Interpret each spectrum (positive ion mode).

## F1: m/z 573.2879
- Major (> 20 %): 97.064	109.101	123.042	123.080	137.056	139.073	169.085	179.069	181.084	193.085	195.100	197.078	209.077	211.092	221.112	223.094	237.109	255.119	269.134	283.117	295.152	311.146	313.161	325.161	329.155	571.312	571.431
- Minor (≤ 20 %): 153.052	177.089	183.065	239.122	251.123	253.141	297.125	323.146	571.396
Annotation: Ranked ion formulas (unconfirmed): C26H46NaO12+, score 0.13. Elutes at 554 s.

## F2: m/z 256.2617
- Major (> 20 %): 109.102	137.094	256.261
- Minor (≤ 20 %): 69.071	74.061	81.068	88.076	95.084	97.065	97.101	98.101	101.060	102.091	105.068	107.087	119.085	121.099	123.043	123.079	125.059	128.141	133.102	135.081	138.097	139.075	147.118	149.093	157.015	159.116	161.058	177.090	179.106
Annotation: Composition C16H34NO+; not identified further. This scan alone may not settle the call. Elutes at 493 s.

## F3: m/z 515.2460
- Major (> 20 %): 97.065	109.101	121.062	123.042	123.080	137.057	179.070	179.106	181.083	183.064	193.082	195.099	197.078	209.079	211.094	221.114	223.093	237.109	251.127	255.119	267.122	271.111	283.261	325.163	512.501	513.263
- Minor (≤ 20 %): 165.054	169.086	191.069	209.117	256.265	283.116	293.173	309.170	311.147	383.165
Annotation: Tentative composition C21H35N6O9+. This spectrum alone may not be enough to confirm it. Confidence 0.59. Elutes at 577 s.

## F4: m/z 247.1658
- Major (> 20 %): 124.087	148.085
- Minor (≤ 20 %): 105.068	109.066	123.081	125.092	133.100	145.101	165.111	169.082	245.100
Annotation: Tentative composition C12H19N6+. Confidence 0.74. Elutes at 561 s.

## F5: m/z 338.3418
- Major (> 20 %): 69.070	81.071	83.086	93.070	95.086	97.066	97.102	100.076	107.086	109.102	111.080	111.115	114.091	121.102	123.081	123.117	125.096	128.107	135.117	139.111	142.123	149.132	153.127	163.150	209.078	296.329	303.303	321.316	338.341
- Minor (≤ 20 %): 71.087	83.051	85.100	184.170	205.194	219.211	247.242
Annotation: Precursor loses NH3 to 321.316, H2O + NH3 to 303.303, C2H2O to 296.329. C22H44NO+; most likely C22H43NO as [M+H]+. No structure assigned. Confidence 0.95. Elutes at 578 s.

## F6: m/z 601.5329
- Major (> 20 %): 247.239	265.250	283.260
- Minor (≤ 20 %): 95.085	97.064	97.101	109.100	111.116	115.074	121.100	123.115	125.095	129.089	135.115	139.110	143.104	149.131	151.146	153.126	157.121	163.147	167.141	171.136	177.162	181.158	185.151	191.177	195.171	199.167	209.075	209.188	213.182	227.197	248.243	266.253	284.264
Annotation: Small ions: 111.116 C8H15+, 97.101 C7H13+. Elutes at 455 s.

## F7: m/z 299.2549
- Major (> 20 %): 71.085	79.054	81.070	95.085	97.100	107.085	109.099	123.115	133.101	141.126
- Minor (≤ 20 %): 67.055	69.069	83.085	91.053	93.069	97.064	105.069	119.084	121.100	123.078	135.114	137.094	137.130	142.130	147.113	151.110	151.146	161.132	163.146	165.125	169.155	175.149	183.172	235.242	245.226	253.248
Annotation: Precursor loses CH2O2 to 253.248. [M+H]+ of C18H34O3; best candidate, uncertain: 10-Oxooctadecanoic acid, CCCCCCCCC(=O)CCCCCCCCC(=O)O. Likely class: Fatty Acyls. Confidence 0.65. Elutes at 464 s.
Possible structures for C18H34O3 [M+H]+ (probability): 10-Oxooctadecanoic acid, CCCCCCCCC(=O)CCCCCCCCC(=O)O: 65%; something else: 35%

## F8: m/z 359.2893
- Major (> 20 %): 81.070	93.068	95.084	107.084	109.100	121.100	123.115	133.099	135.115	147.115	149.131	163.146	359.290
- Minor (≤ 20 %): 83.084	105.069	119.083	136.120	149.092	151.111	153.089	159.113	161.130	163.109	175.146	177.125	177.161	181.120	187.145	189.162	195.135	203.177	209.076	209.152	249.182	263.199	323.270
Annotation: Precursor loses 2 H2O to 323.270. Small ions: 83.084 C6H11+. Elutes at 442 s.

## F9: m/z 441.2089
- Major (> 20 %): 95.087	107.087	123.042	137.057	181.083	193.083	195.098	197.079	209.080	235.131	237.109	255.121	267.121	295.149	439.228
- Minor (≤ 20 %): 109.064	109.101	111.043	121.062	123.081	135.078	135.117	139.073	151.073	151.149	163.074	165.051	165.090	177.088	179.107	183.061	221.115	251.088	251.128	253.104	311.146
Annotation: Precursor loses C6H10O4 to 295.149. Small ions: 151.149 C11H19+, 107.087 C8H11+, 95.087 C7H11+. Elutes at 544 s.

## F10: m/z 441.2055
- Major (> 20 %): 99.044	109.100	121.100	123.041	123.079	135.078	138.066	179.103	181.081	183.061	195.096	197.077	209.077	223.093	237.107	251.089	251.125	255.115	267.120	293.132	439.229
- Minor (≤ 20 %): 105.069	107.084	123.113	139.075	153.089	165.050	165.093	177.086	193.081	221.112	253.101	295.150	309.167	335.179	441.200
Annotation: Precursor loses C5H8O4 to 309.167, C6H10O4 to 295.150. Tentative composition C20H34NaO9+. This scan alone may not settle the call. Confidence 0.51. Elutes at 474 s.

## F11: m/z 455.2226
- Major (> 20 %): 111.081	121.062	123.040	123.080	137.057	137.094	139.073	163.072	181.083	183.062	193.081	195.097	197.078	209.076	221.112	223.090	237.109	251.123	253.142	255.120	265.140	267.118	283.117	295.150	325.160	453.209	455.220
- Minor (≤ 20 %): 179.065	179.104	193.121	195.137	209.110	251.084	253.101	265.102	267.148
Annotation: C21H36NaO9+; most likely C21H36O9 as [M+Na]+. No structure assigned. This scan alone may not settle the call. Confidence 0.83. Elutes at 478 s.

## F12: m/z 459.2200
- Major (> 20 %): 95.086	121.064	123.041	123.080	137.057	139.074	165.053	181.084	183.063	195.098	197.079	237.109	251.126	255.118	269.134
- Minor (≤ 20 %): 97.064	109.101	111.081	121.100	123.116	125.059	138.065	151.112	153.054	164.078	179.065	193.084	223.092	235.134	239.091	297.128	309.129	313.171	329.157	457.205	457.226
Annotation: Tentative composition C20H36NaO10+. This ion alone may not settle the call. Confidence 0.83. Elutes at 575 s.

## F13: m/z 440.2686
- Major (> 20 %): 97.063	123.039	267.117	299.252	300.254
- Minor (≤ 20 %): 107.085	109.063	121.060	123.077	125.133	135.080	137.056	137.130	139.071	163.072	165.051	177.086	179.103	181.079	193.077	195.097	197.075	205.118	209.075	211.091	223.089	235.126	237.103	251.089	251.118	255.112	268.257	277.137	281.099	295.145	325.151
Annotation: Tentative composition C20H42NO7S+. This spectrum alone may not be enough to confirm it. Some main peaks are unassigned, so the spectrum may be mixed. Elutes at 392 s.

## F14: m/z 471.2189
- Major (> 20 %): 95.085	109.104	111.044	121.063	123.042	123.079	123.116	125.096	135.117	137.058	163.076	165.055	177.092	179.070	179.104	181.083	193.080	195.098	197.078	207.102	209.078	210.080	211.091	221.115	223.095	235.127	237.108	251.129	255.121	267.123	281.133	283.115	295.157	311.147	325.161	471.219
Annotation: Precursor loses C6H10O4 to 325.161. Small ions: 135.117 C10H15+. Elutes at 551 s.

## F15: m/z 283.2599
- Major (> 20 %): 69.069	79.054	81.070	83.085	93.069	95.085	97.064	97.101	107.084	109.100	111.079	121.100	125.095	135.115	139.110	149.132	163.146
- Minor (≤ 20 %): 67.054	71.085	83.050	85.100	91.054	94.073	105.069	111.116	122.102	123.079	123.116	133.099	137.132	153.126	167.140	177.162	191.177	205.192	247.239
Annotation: Precursor loses 2 H2O to 247.239. C18H35O2+; most likely C18H34O2 as [M+H]+. No structure assigned. Likely class: Fatty Acyls. Confidence 0.86. Elutes at 454 s.

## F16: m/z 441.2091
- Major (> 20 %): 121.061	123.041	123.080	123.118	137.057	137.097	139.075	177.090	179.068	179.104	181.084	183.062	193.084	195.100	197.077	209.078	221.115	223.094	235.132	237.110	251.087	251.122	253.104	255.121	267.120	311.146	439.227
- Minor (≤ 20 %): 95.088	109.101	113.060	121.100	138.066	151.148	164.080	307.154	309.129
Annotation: C20H34NaO9+; most likely C20H34O9 as [M+Na]+. No structure assigned. This scan alone may not settle the call. Confidence 0.80. Elutes at 575 s.

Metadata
Organism: Homo sapiens
MS platform: maXis
Sample metadata: extract: 90% ethanol, resuspended in 50% methanol; material: feces (swab extract); method: C18 RP-UHPLC, positive ESI, Bruker maXis Impact HD
Project: feeding study
